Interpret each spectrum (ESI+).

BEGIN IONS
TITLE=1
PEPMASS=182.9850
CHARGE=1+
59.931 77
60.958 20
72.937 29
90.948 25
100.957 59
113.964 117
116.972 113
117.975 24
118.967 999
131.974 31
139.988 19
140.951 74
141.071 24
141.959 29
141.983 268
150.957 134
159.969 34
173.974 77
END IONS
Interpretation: Reads as inorganic or metal-containing ion. Estimated probability 0.80. Observed at 396 s.

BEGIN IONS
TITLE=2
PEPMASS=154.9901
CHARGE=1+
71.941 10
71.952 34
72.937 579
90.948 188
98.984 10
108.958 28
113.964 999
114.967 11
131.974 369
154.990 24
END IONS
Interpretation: Reads as inorganic or metal-containing ion. Estimated probability 0.80. Observed at 401 s.

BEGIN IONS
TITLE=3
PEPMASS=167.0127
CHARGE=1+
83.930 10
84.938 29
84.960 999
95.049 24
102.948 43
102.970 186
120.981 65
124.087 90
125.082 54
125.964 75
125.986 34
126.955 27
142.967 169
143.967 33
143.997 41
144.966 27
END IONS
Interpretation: Reads as inorganic or metal-containing ion. Estimated probability 0.80. Observed at 401 s.

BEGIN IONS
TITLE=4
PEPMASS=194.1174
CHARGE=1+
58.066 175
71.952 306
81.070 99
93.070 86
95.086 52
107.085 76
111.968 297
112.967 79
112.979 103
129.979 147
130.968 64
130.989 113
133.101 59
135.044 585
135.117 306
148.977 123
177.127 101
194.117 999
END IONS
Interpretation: Ion C11H16NO2+, likely [M]+ of C11H16NO2; structure open. Estimated probability 0.70. Observed at 404 s.
Possible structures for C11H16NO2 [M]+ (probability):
(4-carboxyphenyl)methyl-trimethylazanium, C[N+](C)(C)Cc1ccc(C(=O)O)cc1: 53%
other: 47%
Peak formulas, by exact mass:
m/z 58.066 C3H8N+
m/z 81.070 C6H9+
m/z 93.070 C7H9+
m/z 95.086 C7H11+
m/z 107.085 C8H11+
m/z 133.101 C10H13+
m/z 135.044 C8H7O2+
m/z 135.117 C10H15+
m/z 194.117 precursor

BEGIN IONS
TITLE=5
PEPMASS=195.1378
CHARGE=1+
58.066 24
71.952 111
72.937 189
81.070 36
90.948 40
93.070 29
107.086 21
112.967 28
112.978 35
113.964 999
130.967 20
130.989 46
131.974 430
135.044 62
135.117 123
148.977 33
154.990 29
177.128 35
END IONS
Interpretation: Ion C12H19O2+, likely [M+H]+ of C12H18O2; structure open. Much of the strong signal is not assigned to this ion. Observed at 404 s.

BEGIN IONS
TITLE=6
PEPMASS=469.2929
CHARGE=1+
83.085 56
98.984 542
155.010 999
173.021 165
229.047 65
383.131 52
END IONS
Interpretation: Tentatively the lipid LPG O-16:1 (C22H45O8P, [M+H]+). Estimated probability 0.69. Observed at 406 s.
Peak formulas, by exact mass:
m/z 83.085 C6H11+
m/z 98.984 H4O4P+
m/z 155.010 C3H8O5P+
m/z 173.021 C3H10O6P+
m/z 229.047 C6H14O7P+

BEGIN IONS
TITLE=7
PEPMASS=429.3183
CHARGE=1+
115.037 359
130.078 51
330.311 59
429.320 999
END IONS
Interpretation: Tentative composition C22H46NaO6+. Estimated probability 0.88. Observed at 410 s.
Peak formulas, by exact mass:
m/z 115.037 C3H8NaO3+
m/z 130.078 C10H10+•
m/z 429.320 precursor

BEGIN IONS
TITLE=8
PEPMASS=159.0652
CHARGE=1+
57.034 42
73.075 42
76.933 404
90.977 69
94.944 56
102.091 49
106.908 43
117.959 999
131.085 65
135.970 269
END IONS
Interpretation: Reads as inorganic or metal-containing ion. Estimated probability 0.80. Observed at 411 s.

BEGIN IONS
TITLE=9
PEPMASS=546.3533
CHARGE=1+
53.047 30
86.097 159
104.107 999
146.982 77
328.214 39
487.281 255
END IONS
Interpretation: Tentatively the lipid LPC 18:0 (C26H54NO7P, [M+Na]+). Estimated probability 0.62. Observed at 414 s.
Peak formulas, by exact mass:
m/z 86.097 C5H12N+
m/z 104.107 C5H14NO+
m/z 146.982 C2H5NaO4P+

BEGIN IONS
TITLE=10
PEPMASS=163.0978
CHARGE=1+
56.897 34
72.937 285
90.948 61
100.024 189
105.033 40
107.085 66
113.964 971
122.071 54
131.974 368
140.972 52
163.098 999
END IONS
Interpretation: Tentative composition C8H11N4+. This spectrum alone may not be enough to confirm it. Much of the strong signal is not assigned to this ion. Observed at 415 s.

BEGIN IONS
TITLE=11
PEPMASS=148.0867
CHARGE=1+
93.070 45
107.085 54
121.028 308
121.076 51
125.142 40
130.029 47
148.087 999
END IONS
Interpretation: Composition C8H10N3+; not identified further. A better scan would help confirm this. Observed at 415 s.

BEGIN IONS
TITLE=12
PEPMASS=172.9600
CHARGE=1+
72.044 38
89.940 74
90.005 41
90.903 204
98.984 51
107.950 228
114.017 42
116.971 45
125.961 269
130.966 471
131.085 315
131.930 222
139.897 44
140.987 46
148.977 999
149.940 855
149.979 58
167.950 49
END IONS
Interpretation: Reads as inorganic or metal-containing ion. Estimated probability 0.80. Observed at 417 s.

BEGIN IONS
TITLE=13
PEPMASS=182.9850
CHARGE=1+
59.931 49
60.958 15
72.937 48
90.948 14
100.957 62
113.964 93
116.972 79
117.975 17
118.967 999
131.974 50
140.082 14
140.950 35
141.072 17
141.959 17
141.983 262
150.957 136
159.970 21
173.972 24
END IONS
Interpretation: Reads as inorganic or metal-containing ion. Estimated probability 0.80. Observed at 418 s.

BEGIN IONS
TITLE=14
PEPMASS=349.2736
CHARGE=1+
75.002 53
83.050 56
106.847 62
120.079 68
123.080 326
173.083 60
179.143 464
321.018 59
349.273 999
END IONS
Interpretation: Tentative composition C22H37O3+. Estimated probability 0.86. Observed at 420 s.
Possible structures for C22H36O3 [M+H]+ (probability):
12,15-Epoxy-13,14-dimethyleicosa-10,12,14-trienoic acid, CCCCCc1oc(C=CCCCCCCCCC(=O)O)c(C)c1C: 22%
CCCC=Cc1oc(CCCCCCCCCCC(=O)O)c(C)c1C: 10%
other: 68%
Peak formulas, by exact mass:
m/z 83.050 C5H7O+
m/z 123.080 C8H11O+
m/z 179.143 C12H19O+
m/z 349.273 precursor

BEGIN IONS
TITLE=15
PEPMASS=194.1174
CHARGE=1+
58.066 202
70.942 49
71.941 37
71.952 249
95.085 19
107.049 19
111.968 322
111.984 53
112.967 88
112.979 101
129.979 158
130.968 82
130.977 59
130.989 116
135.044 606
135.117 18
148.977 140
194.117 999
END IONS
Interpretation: Ion C11H16NO2+, likely [M]+ of C11H16NO2; structure open. Observed at 425 s.

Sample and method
Sample origin: Rattus norvegicus
Mass spectrometer: Q Exactive
Sample: extract: 50% MeOH; material: cecum; method: C18 reverse phase, positive mode, Q Exactive; setting: site MI
Title: CMI - SEED - Cecum Metabolomics
